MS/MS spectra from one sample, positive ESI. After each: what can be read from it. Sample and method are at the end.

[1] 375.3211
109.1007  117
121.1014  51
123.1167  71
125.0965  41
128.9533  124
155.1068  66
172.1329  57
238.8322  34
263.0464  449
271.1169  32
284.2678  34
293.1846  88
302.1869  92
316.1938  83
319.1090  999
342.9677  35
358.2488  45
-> Fragments with one fitting formula: 172.1329 C9H18NO2+, 155.1068 C9H15O2+, 123.1167 C9H15+, 121.1014 C9H13+, 109.1007 C8H13+. RT 18.1 min.

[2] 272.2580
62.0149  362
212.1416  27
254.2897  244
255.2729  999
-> Tentative composition C16H34NO2+. Much of the strong signal is not assigned to this ion. RT 18.1 min.

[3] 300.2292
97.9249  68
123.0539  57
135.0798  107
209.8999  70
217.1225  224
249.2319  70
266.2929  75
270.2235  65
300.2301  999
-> The ion is C18H31NNaO+. Another ion of the same compound would help confirm this. RT 18.1 min.

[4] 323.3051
95.0852  395 [C7H11+]
97.1012  207 [C7H13+]
105.0335  196 [C7H5O+]
105.9679  146
109.1011  613 [C8H13+]
123.1167  999 [C9H15+]
129.1662  147
135.0804  311 [C9H11O+ loss of C11H28N2]
135.1181  260
137.1320  216 [C10H17+ loss of C10H22N2O]
149.1325  249 [C11H17+ loss of C9H22N2O]
151.1481  344 [C11H19+ loss of C9H20N2O]
155.1071  177
163.1477  221 [C12H19+ loss of C8H20N2O]
179.1073  206
212.1070  186
217.1080  149
227.1202  135
245.0963  201
268.1685  899
278.2886  163
305.2436  254
-> Ion C20H39N2O+, likely [M+H]+ of C20H38N2O; structure open. This scan alone may not settle the call. (p = 0.70). RT 18.2 min.

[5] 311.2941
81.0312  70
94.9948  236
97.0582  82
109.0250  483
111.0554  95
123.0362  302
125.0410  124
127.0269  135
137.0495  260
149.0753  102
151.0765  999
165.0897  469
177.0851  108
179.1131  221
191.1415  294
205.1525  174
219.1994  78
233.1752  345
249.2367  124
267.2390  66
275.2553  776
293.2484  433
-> Tentative composition C20H39O2+. Much of the strong signal is not assigned to this ion. RT 18.4 min.

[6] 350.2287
192.0994  330 [C9H15NNaO2+ loss of C9H18O2]
210.1099  999 [C9H17NNaO3+ loss of C9H16O]
290.1457  79
333.2789  62
350.2300  629 [C18H33NNaO4+ (precursor)]
-> Tentative composition C18H33NNaO4+. This scan alone may not settle the call. (p = 0.67). RT 18.7 min.

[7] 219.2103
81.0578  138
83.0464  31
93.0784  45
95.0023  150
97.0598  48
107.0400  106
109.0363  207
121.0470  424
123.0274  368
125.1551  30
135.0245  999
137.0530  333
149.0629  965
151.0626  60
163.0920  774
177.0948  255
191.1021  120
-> The ion is C16H27+. This scan alone may not settle the call. Much of the strong signal is not assigned to this ion. RT 19.6 min.

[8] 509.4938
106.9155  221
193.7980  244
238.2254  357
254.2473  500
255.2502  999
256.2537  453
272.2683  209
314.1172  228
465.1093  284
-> Tentative composition C32H63N2O2+. What was isolated is the M+2 isotope of that ion. RT 19.6 min.

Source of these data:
Source: Homo sapiens
Instrument: LTQ Orbitrap Velos
Sample metadata: time: 18 hours; treatment: MERS-CoV delta4b mutant infection; method: lipidomics, positive mode; material: Calu-3 2B4 cells
Study: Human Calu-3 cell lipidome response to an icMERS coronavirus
